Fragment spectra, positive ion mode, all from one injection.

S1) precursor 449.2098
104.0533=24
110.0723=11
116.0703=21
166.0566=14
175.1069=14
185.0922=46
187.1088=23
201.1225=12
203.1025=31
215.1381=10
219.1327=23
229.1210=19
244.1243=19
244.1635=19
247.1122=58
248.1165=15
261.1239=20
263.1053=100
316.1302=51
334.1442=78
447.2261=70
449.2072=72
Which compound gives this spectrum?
Tentatively CSCCC(NC(=O)C(NC(=O)C(N)C(C)O)C(C)O)C(=O)N1CCCC1C(=O)O or a related isomer (C18H32N4O7S, [M+H]+). Class: Carboxylic acids and derivatives. Estimated probability 0.51. It comes off at 108 s.
Structure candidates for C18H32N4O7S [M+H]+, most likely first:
- CSCCC(NC(=O)C(NC(=O)C(N)C(C)O)C(C)O)C(=O)N1CCCC1C(=O)O: 0.38
- none of these: 0.62

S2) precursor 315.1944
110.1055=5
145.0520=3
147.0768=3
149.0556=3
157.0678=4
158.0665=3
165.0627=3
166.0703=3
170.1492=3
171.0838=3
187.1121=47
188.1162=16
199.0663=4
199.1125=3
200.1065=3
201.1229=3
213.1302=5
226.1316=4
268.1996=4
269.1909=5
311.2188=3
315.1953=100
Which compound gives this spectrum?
[M+H]+ of C20H26O3; best candidate, uncertain: CC(C)c1ccc2c(c1)C(=O)CC1C(C)(C(=O)O)CCCC21C. Class: Prenol lipids. Estimated probability 0.52. It comes off at 340 s.
Structure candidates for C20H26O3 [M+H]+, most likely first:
- CC(C)c1ccc2c(c1)C(=O)CC1C(C)(C(=O)O)CCCC21C: 0.52
- none of these: 0.48

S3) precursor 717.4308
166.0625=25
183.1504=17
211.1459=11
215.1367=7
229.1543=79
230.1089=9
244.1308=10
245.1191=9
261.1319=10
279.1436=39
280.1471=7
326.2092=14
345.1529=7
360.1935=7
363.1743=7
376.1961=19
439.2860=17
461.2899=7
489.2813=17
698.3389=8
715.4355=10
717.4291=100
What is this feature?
Ranked ion formulas (unconfirmed): C39H61N2O10+ (score 0.13, explains 92%). It comes off at 221 s.

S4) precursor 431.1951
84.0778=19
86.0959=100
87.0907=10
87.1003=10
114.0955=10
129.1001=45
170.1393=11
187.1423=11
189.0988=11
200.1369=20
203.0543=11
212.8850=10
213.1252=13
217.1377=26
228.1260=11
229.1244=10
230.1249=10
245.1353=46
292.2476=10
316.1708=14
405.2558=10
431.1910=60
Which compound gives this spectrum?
Low-mass fragments fit 87.0907 C4H11N2+, 86.0959 C5H12N+. Often a marker: 86.0959 (leucine or isoleucine immonium); isomers are possible. It comes off at 380 s.

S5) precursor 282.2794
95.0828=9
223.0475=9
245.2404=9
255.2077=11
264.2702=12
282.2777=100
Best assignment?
Ion C18H36NO+, likely [M+H]+ of C18H35NO; structure open. It comes off at 492 s.

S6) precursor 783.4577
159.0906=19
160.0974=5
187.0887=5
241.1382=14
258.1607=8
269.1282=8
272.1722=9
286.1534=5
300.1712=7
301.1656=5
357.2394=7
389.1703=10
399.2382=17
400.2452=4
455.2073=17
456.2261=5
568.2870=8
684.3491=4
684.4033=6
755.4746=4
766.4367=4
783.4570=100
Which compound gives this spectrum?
Ion C40H63N8O6S+, likely [M+H]+ of C40H62N8O6S; structure open. Estimated probability 0.75. It comes off at 325 s.
Structure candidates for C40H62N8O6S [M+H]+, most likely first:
- Lugdunin, CC(C)CC1NC(=O)C(Cc2c[nH]c3ccccc23)NC(=O)C(C(C)C)NC(=O)C2CSC(N2)C(C(C)C)NC(=O)C(C(C)C)NC(=O)C(C(C)C)NC1=O: 0.38
- CCC(C)C1NC(=O)C(Cc2c[nH]c3ccccc23)NC(=O)C(C(C)C)NC(=O)C2CSC(N2)C(C(C)C)NC(=O)C(C(C)C)NC(=O)C(C(C)C)NC1=O: 0.08
- CC(C)CC1NC(=O)C(C(C)C)NC(=O)C(C(C)C)NC(=O)C(C(C)C)NC(=O)C2CSC(N2)C(C(C)C)NC(=O)C(Cc2c[nH]c3ccccc23)NC1=O: 0.06
- CCCC1NC(=O)C2CSC(N2)C(C(C)C)NC(=O)C(C(C)C)NC(=O)C(C(C)C)NC(=O)C(CC(C)C)NC(=O)C(Cc2c[nH]c3ccccc23)NC1=O: 0.04
- none of these: 0.44

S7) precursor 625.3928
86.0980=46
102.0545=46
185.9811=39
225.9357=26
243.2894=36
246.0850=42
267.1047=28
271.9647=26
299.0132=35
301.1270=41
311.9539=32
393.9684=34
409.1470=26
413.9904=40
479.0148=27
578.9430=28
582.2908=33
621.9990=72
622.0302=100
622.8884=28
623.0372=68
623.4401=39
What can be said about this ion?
Low-mass fragments fit 102.0545 C4H8NO2+, 86.0980 C5H12N+. Often a marker: 86.0980 (leucine or isoleucine immonium); isomers are possible. It comes off at 364 s.

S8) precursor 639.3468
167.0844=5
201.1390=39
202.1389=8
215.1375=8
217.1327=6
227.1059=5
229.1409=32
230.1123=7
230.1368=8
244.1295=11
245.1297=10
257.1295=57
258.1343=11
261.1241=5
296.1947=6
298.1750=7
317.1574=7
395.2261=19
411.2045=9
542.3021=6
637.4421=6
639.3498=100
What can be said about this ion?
Ion C33H47N6O7+, likely [M+H]+ of C33H46N6O7; structure open. A better scan would help confirm this. Estimated probability 0.74. It comes off at 198 s.

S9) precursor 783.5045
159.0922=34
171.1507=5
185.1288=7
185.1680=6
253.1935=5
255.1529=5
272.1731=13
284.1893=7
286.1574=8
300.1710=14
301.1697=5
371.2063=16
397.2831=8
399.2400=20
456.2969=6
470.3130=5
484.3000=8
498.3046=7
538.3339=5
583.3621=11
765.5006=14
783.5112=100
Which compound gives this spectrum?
Precursor loses H2O to 765.5006. Low-mass fragments fit 171.1507 C9H19N2O+. It comes off at 273 s.

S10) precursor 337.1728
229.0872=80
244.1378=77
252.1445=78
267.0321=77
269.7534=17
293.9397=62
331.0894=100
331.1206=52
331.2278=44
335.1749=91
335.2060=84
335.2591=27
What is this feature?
The ion is C20H26NaO3+. This ion alone may not settle the call. It comes off at 341 s.

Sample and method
Source: Staphylococcus lugdunensis
MS platform: maXis
Preparation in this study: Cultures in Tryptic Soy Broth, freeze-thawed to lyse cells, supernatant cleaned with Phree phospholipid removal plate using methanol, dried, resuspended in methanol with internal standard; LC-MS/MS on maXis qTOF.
Material: bacterial culture supernatant extract
Setting: healthy human skin isolate
Medium: Tryptic Soy Broth
Extract: methanol
Study: Staphylococcus healthy skin isolates
